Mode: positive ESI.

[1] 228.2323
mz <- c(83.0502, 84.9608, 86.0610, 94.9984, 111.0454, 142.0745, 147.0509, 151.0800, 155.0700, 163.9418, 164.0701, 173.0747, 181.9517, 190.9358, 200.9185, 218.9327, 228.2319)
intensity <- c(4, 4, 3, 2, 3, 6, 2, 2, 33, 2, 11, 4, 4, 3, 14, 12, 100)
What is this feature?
Ion formula probably C14H30NO+. This scan alone may not settle the call. RT 0.3 min.

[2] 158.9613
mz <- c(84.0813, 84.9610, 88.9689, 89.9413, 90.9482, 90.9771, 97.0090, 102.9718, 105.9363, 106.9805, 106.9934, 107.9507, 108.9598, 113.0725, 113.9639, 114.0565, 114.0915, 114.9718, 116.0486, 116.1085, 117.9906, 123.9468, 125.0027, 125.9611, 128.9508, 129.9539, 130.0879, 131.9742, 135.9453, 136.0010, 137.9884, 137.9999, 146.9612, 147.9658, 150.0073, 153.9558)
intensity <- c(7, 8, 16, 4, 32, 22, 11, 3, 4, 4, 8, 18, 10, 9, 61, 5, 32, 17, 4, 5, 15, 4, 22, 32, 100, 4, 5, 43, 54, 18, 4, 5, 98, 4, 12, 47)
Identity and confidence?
Reads as inorganic or metal-containing ion. Confidence 0.80. RT 0.3 min.

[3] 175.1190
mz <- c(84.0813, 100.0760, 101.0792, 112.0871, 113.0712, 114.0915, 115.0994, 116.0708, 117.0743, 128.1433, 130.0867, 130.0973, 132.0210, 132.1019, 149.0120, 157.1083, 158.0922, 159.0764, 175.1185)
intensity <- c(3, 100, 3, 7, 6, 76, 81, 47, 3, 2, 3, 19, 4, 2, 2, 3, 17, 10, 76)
assignment <- c(NA, "C5H10NO+ loss of CH5N3O", NA, "C5H10N3+ loss of CH5NO2", "C5H9N2O+ loss of CH6N2O", NA, NA, "C5H10NO2+ loss of CH5N3", NA, NA, NA, "C5H12N3O+ loss of CH3NO", NA, NA, NA, NA, "C6H12N3O2+ loss of NH3", NA, "C6H15N4O2+ (precursor)")
What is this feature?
Tentatively Arginine, NC(N)=NCCCC(N)C(=O)O (C6H14N4O2, [M+H]+). Confidence 0.64. RT 0.3 min.
Ranked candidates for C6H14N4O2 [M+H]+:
  Arginine, NC(N)=NCCCC(N)C(=O)O (0.64)
  none of these (0.36)

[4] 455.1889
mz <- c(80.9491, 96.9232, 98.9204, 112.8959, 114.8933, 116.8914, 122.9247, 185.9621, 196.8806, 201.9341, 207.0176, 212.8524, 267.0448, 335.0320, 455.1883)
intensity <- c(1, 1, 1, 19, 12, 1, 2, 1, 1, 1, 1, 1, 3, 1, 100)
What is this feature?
The ion is C20H32NaO10+. Another ion of the same compound would help confirm this. RT 0.3 min.

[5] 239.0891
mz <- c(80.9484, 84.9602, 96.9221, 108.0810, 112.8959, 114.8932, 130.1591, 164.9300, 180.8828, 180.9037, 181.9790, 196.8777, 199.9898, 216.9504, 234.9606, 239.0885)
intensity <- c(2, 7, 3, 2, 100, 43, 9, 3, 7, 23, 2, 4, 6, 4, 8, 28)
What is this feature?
The ion is C10H16NaO5+. Another ion of the same compound would help confirm this. Much of the strong signal is not assigned to this ion. RT 0.3 min.

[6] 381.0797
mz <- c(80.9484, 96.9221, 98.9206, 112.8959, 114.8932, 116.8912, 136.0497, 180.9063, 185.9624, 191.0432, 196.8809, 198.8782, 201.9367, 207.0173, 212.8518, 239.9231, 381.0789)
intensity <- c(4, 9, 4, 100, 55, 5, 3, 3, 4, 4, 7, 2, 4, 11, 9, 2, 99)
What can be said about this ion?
Reads as inorganic or metal-containing ion. Confidence 0.80. RT 0.3 min.

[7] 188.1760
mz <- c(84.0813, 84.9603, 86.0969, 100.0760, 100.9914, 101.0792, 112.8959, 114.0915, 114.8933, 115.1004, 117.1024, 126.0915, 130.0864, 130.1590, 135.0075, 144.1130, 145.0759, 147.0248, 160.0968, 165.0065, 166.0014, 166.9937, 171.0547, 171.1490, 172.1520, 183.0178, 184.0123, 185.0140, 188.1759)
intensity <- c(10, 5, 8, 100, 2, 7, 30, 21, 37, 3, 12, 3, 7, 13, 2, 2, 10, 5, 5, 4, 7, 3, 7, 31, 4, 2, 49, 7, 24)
assignment <- c("C5H10N+", NA, "C5H12N+", "C5H10NO+ loss of C4H12N2", NA, NA, NA, "C6H12NO+ loss of C3H10N2", NA, NA, "C5H13N2O+ loss of C4H9N", NA, NA, "C8H20N+ loss of CH2N2O", NA, NA, NA, NA, NA, NA, NA, NA, NA, "C9H19N2O+ loss of NH3", NA, NA, NA, NA, "C9H22N3O+ (precursor)")
Which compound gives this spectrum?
[M+H]+ of C9H21N3O; a weak lead is N1-Acetylspermidine, CC(=O)NCCCNCCCCN or something close to it. Confidence 0.51. RT 0.3 min.
Ranked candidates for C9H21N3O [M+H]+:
  N1-Acetylspermidine, CC(=O)NCCCNCCCCN (0.18)
  none of these (0.82)

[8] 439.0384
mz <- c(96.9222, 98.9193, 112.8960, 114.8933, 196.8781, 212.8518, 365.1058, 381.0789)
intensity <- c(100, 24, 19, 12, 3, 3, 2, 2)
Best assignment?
Reads as inorganic or metal-containing ion. Confidence 0.80. RT 0.4 min.

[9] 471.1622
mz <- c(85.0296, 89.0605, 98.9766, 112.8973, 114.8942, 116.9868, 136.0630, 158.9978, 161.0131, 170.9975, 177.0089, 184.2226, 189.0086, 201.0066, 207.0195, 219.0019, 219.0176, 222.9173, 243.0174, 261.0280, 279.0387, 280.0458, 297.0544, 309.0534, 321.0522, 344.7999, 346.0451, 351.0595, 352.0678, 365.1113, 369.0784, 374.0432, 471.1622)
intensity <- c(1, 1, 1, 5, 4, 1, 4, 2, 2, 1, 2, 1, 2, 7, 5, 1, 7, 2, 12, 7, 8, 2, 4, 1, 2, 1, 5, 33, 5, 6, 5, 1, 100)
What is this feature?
Ion formula probably C20H32KO10+. Another ion of the same compound would help confirm this. RT 0.4 min.

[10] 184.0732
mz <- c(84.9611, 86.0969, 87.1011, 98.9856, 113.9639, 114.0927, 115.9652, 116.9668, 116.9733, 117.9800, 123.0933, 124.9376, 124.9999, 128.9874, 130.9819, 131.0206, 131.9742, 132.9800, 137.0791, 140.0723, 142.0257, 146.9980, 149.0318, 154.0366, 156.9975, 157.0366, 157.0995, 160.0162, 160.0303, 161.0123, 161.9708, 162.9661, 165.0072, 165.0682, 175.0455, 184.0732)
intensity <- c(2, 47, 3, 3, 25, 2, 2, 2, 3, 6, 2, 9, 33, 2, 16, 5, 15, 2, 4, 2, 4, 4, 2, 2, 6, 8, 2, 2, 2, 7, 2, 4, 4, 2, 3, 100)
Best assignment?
The ion is C5H15NO4P+. RT 0.4 min.

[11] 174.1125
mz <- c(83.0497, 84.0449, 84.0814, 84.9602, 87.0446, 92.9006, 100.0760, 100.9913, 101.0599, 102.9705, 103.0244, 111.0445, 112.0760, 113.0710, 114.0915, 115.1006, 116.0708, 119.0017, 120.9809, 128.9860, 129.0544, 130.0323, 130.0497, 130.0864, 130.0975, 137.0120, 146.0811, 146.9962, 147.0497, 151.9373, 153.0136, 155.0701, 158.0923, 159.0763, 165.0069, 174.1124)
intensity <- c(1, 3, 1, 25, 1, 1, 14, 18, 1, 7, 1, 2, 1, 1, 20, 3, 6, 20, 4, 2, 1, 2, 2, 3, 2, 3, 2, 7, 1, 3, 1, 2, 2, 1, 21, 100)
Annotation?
Ion C8H16NO3+, likely [M+H]+ of C8H15NO3; structure open. RT 0.4 min.

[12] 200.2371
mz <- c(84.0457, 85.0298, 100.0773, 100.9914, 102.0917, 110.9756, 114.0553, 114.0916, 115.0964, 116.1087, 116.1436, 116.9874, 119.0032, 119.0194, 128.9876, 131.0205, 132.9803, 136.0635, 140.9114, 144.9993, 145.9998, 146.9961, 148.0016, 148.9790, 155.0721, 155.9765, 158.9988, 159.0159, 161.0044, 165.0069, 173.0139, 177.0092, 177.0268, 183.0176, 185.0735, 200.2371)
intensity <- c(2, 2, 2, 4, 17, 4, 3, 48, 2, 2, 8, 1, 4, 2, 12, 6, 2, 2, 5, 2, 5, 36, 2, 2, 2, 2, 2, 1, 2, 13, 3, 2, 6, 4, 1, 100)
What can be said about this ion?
Ion formula probably C13H30N+. Much of the strong signal is not assigned to this ion. RT 0.4 min.

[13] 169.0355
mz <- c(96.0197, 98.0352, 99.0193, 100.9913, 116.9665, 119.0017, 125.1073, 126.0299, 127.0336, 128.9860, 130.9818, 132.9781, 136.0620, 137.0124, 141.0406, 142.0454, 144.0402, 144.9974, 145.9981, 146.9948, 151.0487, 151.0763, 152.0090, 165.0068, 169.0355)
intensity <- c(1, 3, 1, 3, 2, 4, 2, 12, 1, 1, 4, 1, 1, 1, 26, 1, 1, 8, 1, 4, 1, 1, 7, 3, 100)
assignment <- c(NA, "C3H4N3O+ loss of C2HNO2", NA, NA, NA, NA, NA, "C4H4N3O2+ loss of HNCO", NA, NA, NA, NA, NA, NA, "C4H5N4O2+ loss of CO", NA, NA, NA, NA, NA, NA, NA, NA, NA, "C5H5N4O3+ (precursor)")
Which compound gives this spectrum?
[M+H]+ of C5H4N4O3; a weak lead is Uric acid, O=c1[nH]c(=O)c2[nH]c(O)nc2[nH]1 or something close to it. This scan alone may not settle the call. Confidence 0.51. RT 0.4 min.

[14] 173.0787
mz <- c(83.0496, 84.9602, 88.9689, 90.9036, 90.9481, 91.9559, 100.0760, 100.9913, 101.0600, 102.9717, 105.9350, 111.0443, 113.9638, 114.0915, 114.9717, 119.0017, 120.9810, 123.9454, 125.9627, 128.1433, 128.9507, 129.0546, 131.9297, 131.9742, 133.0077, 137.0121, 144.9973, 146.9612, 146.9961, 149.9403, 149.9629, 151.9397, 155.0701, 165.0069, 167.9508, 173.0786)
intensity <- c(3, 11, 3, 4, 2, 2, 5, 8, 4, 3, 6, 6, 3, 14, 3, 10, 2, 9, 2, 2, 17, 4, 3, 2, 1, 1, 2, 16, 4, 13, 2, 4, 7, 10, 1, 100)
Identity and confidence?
Reads as inorganic or metal-containing ion. This scan alone may not settle the call. Confidence 0.71. RT 0.4 min.

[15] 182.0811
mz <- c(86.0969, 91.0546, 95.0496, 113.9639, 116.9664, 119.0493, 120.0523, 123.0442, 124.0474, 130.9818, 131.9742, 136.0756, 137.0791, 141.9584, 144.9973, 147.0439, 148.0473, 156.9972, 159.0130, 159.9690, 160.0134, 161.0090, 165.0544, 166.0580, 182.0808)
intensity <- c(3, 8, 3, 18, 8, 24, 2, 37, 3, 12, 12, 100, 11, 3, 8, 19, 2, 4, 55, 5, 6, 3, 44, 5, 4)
assignment <- c(NA, "C7H7+ benzyl/tropylium", NA, NA, NA, "C8H7O+ loss of CH5NO2", NA, "C7H7O2+ loss of C2H5NO", NA, NA, NA, "C8H10NO+ tyrosine immonium", NA, NA, NA, "C9H7O2+ loss of H2O + NH3", NA, NA, NA, NA, NA, NA, "C9H9O3+ loss of NH3", NA, "C9H12NO3+ (precursor)")
What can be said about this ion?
[M+H]+ of C9H11NO3, probably Tyrosine, NC(Cc1ccc(O)cc1)C(=O)O. Likely class: Carboxylic acids and derivatives. Confidence 0.85. RT 0.4 min.
Ranked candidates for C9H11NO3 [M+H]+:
  Tyrosine, NC(Cc1ccc(O)cc1)C(=O)O (0.85)
  none of these (0.15)

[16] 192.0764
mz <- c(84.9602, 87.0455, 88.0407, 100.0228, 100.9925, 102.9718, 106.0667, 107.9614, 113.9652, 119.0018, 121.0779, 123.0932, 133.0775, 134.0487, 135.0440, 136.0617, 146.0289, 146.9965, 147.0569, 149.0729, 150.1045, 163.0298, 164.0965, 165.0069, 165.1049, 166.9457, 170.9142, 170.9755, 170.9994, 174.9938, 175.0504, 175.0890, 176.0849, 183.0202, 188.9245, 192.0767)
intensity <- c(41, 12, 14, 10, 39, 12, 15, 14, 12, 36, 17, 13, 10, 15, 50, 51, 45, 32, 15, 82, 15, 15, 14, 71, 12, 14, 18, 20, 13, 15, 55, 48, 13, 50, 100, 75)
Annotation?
Ion C9H10N3O2+, likely [M+H]+ of C9H9N3O2; structure open. Much of the strong signal is not assigned to this ion. RT 0.5 min.

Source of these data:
Sample origin: Homo sapiens
Acquired on: Q Exactive
Study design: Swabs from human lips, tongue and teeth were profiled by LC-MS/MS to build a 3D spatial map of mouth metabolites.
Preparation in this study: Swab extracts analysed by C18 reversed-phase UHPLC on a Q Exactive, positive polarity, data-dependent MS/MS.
Method: C18 RP-UHPLC, Q Exactive, positive mode
Material: mouth swab
Data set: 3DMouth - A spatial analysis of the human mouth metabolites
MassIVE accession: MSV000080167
